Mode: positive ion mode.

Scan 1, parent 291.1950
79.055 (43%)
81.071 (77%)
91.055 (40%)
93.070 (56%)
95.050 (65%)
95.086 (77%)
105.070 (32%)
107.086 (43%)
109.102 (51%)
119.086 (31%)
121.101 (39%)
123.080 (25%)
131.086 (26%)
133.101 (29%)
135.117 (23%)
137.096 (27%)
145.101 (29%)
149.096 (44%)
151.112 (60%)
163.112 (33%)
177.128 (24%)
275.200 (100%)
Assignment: Composition C18H27O3+; not identified further. Observed at 689 s.
Peak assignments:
- 79.055 C6H7+
- 81.071 C6H9+
- 91.055 C7H7+
- 93.070 C7H9+
- 95.050 C6H7O+
- 95.086 C7H11+
- 105.070 C8H9+
- 107.086 C8H11+
- 109.102 C8H13+
- 119.086 C9H11+
- 121.101 C9H13+
- 123.080 C8H11O+
- 131.086 C10H11+
- 133.101 C10H13+
- 135.117 C10H15+
- 137.096 C9H13O+
- 145.101 C11H13+
- 149.096 C10H13O+
- 151.112 C10H15O+
- 163.112 C11H15O+
- 177.128 C12H17O+

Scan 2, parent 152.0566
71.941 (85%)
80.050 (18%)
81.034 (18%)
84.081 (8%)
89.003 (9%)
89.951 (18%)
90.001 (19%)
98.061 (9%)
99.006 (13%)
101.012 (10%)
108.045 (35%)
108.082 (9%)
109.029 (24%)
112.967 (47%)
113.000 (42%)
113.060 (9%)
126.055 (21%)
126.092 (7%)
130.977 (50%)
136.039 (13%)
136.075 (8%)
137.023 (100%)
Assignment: Best ion formula, uncertain: C5H6N5O+. The call may need more than this one scan. Much of the strong signal is not assigned to this ion. Observed at 699 s.

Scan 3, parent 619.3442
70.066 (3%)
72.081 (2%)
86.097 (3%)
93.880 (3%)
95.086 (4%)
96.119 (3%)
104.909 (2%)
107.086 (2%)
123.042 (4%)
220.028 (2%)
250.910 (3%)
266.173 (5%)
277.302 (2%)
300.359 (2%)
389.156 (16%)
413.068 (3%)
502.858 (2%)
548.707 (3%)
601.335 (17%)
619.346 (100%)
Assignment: Precursor loses H2O to 601.335. By mass alone: 107.086 C8H11+, 95.086 C7H11+, 86.097 C5H12N+, 72.081 C4H10N+, 70.066 C4H8N+. Often a marker: 86.097 (leucine or isoleucine immonium); isomers are possible. Observed at 686 s.

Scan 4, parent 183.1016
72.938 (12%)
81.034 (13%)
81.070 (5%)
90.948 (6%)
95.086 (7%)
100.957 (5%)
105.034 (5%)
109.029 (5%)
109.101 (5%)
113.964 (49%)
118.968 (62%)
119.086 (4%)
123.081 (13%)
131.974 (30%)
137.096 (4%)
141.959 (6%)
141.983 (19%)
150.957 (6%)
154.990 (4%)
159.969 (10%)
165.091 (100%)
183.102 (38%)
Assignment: Ion C10H15O3+, likely [M+H]+ of C10H14O3; structure open. Much of the strong signal is not assigned to this ion. Observed at 701 s.

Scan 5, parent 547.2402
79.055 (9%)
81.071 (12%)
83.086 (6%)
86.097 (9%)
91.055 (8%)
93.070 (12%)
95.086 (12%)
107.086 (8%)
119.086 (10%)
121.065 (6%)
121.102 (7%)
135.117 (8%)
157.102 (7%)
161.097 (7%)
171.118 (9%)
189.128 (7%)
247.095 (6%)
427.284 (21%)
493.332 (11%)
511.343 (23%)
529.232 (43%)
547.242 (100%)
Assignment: Precursor loses H2O to 529.232. By mass alone: 157.102 C12H13+, 135.117 C10H15+, 121.102 C9H13+, 121.065 C8H9O+, 119.086 C9H11+, 107.086 C8H11+, 93.070 C7H9+, 83.086 C6H11+. Observed at 684 s.

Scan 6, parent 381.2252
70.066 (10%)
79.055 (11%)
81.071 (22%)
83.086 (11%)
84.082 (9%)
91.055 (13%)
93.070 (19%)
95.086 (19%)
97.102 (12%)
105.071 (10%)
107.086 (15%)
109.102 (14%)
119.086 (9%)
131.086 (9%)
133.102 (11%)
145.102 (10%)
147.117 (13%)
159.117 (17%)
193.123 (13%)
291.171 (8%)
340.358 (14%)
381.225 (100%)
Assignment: By mass alone: 159.117 C12H15+, 147.117 C11H15+, 145.102 C11H13+, 133.102 C10H13+, 131.086 C10H11+, 119.086 C9H11+, 109.102 C8H13+, 107.086 C8H11+, 95.086 C7H11+, 93.070 C7H9+, 81.071 C6H9+. Observed at 676 s.

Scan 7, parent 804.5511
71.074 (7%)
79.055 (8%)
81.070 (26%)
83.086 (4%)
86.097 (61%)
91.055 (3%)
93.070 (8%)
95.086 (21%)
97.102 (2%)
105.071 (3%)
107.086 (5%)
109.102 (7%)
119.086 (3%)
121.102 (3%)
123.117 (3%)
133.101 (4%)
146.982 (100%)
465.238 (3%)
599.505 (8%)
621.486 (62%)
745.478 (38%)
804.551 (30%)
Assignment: Tentatively the lipid PC 36:4 (C44H80NO8P, [M+Na]+). Observed at 699 s.
Peak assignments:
- 79.055 C6H7+
- 81.070 C6H9+
- 86.097 C5H12N+
- 93.070 C7H9+
- 95.086 C7H11+
- 107.086 C8H11+
- 109.102 C8H13+
- 146.982 C2H5NaO4P+
- 599.505 C39H67O4+
- 745.478 C41H71NaO8P+ loss of C3H9N
- 804.551 C44H80NNaO8P+ precursor

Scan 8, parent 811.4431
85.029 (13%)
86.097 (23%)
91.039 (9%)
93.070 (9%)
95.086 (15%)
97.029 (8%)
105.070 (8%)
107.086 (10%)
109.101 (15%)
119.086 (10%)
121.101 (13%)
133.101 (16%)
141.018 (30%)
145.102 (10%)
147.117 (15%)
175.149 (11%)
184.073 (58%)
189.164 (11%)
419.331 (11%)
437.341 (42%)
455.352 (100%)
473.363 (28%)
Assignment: By mass alone: 147.117 C11H15+, 145.102 C11H13+, 133.101 C10H13+, 121.101 C9H13+, 119.086 C9H11+, 109.101 C8H13+, 107.086 C8H11+, 105.070 C8H9+, 97.029 C5H5O2+, 95.086 C7H11+, 93.070 C7H9+, 91.039 C3H7O3+, 86.097 C5H12N+, 85.029 C4H5O2+. Observed at 673 s.

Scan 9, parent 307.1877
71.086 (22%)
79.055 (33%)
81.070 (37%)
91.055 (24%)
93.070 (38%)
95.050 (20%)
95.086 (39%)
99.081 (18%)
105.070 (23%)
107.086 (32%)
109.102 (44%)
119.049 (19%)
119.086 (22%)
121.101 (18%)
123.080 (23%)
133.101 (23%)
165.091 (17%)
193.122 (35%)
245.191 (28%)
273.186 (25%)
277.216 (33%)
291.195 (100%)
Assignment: Ion C16H28NaO4+, likely [M+Na]+ of C16H28O4; structure open. This scan alone may not settle the call. Observed at 680 s.
Peak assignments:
- 71.086 C5H11+
- 79.055 C6H7+
- 81.070 C6H9+
- 91.055 C7H7+
- 93.070 C7H9+
- 95.050 C6H7O+
- 95.086 C7H11+
- 99.081 C6H11O+
- 105.070 C8H9+
- 107.086 C8H11+
- 109.102 C8H13+
- 119.049 C8H7O+
- 119.086 C9H11+
- 121.101 C9H13+
- 123.080 C8H11O+
- 133.101 C10H13+
- 165.091 C10H13O2+
- 193.122 C12H17O2+

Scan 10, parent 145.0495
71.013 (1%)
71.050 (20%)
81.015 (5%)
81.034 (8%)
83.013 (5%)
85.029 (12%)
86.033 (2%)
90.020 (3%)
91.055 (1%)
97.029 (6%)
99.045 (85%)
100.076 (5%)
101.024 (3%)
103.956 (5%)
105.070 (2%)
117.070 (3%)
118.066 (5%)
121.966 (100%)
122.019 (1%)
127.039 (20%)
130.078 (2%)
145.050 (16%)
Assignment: Composition C6H9O4+; not identified further. Observed at 687 s.
Peak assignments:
- 71.050 C4H7O+ loss of C2H2O3
- 81.034 C5H5O+ loss of CH2O2 + H2O
- 83.013 C4H3O2+ loss of C2H6O2
- 85.029 C4H5O2+ loss of C2H4O2
- 97.029 C5H5O2+ loss of CH4O2
- 99.045 C5H7O2+ loss of CH2O2
- 127.039 C6H7O3+ loss of H2O
- 145.050 C6H9O4+ precursor

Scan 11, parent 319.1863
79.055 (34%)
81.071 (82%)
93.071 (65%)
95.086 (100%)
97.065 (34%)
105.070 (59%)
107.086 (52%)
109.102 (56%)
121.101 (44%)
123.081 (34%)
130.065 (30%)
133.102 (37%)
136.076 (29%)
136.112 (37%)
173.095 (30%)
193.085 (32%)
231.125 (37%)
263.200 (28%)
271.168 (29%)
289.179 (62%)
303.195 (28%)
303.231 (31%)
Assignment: Ion C14H27N2O6+, likely [M+NH4]+ of C14H23NO6; structure open. Likely class: Fatty Acyls. Another ion of the same compound would help confirm this. Observed at 677 s.
Peak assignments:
- 79.055 C6H7+
- 81.071 C6H9+
- 93.071 C7H9+
- 95.086 C7H11+
- 97.065 C6H9O+
- 105.070 C8H9+
- 107.086 C8H11+
- 109.102 C8H13+
- 121.101 C9H13+
- 123.081 C8H11O+
- 130.065 C9H8N+
- 133.102 C10H13+
- 136.076 C8H10NO+
- 136.112 C9H14N+

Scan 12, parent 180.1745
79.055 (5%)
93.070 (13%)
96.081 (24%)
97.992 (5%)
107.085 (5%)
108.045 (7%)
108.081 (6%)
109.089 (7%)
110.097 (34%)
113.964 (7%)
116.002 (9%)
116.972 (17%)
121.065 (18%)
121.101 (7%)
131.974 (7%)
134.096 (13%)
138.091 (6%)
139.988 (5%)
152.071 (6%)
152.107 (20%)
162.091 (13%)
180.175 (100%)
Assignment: Ion C12H22N+, likely [M+H]+ of C12H21N; structure open. Observed at 697 s.

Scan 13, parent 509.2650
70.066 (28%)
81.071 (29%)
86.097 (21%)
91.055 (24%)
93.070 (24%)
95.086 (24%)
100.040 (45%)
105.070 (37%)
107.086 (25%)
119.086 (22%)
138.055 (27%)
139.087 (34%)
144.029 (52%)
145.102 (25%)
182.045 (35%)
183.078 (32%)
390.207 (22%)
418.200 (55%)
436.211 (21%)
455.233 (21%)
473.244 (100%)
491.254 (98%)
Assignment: By mass alone: 145.102 C11H13+, 144.029 C5H6NO4+, 139.087 C7H11N2O+, 138.055 C7H8NO2+, 119.086 C9H11+, 107.086 C8H11+, 105.070 C8H9+, 100.040 C4H6NO2+, 95.086 C7H11+, 93.070 C7H9+, 91.055 C7H7+, 86.097 C5H12N+, 81.071 C6H9+. Often a marker: 91.055 (benzyl or tropylium), 86.097 (leucine or isoleucine immonium); isomers are possible. Observed at 689 s.

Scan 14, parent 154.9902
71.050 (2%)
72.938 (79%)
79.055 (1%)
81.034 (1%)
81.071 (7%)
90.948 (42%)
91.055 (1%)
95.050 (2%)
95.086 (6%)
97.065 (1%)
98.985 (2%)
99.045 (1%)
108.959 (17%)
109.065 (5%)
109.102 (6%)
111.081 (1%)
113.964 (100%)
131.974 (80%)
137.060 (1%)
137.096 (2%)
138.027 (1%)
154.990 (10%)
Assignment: Likely inorganic or metal-containing ion. Observed at 682 s.

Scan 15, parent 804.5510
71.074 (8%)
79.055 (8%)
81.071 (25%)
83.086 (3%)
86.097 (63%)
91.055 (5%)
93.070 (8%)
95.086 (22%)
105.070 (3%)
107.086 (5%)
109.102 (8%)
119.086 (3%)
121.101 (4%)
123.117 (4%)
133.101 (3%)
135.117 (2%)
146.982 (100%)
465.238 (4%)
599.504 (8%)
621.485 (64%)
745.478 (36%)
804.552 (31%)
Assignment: Tentatively the lipid PC 36:4 (C44H80NO8P, [M+Na]+). Observed at 675 s.
Peak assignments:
- 79.055 C6H7+
- 81.071 C6H9+
- 86.097 C5H12N+
- 91.055 C7H7+
- 93.070 C7H9+
- 95.086 C7H11+
- 107.086 C8H11+
- 109.102 C8H13+
- 121.101 C9H13+
- 146.982 C2H5NaO4P+
- 745.478 C41H71NaO8P+ loss of C3H9N
- 804.552 C44H80NNaO8P+ precursor

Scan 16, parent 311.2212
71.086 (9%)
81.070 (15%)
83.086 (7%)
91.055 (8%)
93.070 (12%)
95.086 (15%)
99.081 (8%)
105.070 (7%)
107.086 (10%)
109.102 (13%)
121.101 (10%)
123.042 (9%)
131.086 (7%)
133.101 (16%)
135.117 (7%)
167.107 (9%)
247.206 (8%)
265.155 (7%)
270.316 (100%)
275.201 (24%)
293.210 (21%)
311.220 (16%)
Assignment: Composition C18H31O4+; not identified further. Observed at 665 s.

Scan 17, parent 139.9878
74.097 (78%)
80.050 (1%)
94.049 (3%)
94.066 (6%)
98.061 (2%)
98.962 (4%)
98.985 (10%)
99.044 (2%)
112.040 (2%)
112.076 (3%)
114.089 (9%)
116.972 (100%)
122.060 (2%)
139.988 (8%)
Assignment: Likely inorganic or metal-containing ion. This scan alone may not settle the call. Observed at 692 s.

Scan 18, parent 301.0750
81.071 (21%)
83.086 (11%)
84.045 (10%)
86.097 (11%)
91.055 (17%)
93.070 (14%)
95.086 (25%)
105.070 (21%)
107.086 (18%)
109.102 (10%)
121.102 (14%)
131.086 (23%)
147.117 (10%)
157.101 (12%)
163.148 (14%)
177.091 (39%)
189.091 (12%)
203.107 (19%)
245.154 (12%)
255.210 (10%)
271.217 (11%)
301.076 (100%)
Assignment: Ranked ion formulas (unconfirmed): C14H13N4O2S+ 0.36. By mass alone: 157.101 C12H13+, 147.117 C11H15+, 131.086 C10H11+, 121.102 C9H13+, 109.102 C8H13+, 107.086 C8H11+, 105.070 C8H9+, 95.086 C7H11+, 93.070 C7H9+, 91.055 C7H7+, 86.097 C5H12N+, 84.045 C4H6NO+, 83.086 C6H11+, 81.071 C6H9+. Often a marker: 91.055 (benzyl or tropylium), 86.097 (leucine or isoleucine immonium), 84.045 (glutamate or glutamine fragment); isomers are possible. Observed at 678 s.

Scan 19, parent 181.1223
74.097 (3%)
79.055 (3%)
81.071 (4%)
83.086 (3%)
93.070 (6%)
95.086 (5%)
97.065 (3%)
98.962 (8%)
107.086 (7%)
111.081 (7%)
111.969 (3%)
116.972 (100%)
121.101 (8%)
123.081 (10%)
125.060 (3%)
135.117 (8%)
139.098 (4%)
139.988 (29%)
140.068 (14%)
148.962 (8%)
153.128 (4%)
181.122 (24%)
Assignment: Composition C11H17O2+; not identified further. This scan alone may not settle the call. Much of the strong signal is not assigned to this ion. Observed at 666 s.

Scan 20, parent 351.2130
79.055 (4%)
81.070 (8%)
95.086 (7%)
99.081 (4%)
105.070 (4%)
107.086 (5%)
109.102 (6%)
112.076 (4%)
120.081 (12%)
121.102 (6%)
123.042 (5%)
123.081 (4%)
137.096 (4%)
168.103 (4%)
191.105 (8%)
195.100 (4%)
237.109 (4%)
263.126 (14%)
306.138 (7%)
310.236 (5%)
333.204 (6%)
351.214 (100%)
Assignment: Precursor loses H2O to 333.204. By mass alone: 137.096 C9H13O+, 123.081 C8H11O+, 121.102 C9H13+, 120.081 C8H10N+, 112.076 C6H10NO+, 109.102 C8H13+, 107.086 C8H11+, 105.070 C8H9+, 95.086 C7H11+, 81.070 C6H9+, 79.055 C6H7+. Often a marker: 120.081 (phenylalanine immonium); isomers are possible. Observed at 690 s.

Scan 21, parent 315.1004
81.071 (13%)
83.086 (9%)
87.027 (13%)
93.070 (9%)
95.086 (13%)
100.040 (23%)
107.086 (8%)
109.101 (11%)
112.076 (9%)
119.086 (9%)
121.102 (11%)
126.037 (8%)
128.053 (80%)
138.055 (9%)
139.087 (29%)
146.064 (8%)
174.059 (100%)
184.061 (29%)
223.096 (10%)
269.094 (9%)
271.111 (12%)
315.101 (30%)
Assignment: Best ion formula, uncertain: C13H19N2O5S+. Observed at 666 s.
Peak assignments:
- 81.071 C6H9+
- 83.086 C6H11+
- 87.027 C4H7S+
- 93.070 C7H9+
- 95.086 C7H11+
- 100.040 C4H6NO2+
- 107.086 C8H11+
- 109.101 C8H13+
- 112.076 C6H10NO+
- 119.086 C9H11+
- 121.102 C9H13+
- 126.037 C6H8NS+
- 128.053 C6H10NS+
- 138.055 C7H8NO2+
- 139.087 C7H11N2O+
- 146.064 C6H12NOS+
- 174.059 C7H12NO2S+
- 184.061 C8H10NO4+
- 223.096 C12H15O4+ loss of CH4N2OS
- 271.111 C12H19N2O3S+ loss of CO2
- 315.101 C13H19N2O5S+ precursor

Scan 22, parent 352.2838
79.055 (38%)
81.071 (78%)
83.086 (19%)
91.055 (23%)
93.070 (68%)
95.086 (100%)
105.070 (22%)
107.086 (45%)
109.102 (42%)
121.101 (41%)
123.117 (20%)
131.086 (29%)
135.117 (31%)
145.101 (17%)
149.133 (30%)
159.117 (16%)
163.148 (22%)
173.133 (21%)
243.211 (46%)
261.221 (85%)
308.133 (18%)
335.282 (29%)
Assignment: Composition C21H38NO3+; not identified further. Observed at 696 s.
Peak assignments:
- 79.055 C6H7+
- 81.071 C6H9+
- 83.086 C6H11+
- 91.055 C7H7+
- 93.070 C7H9+
- 95.086 C7H11+
- 105.070 C8H9+
- 107.086 C8H11+
- 109.102 C8H13+
- 121.101 C9H13+
- 123.117 C9H15+
- 131.086 C10H11+
- 135.117 C10H15+
- 145.101 C11H13+
- 149.133 C11H17+
- 159.117 C12H15+
- 163.148 C12H19+
- 173.133 C13H17+
- 243.211 C18H27+
- 261.221 C18H29O+ loss of C3H9NO2
- 335.282 C21H37NO2+•

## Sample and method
Organism: Streptomyces clavuligerus
Instrument: Q Exactive
Run details: genotype: nocE overexpression; extract: methanol
Project: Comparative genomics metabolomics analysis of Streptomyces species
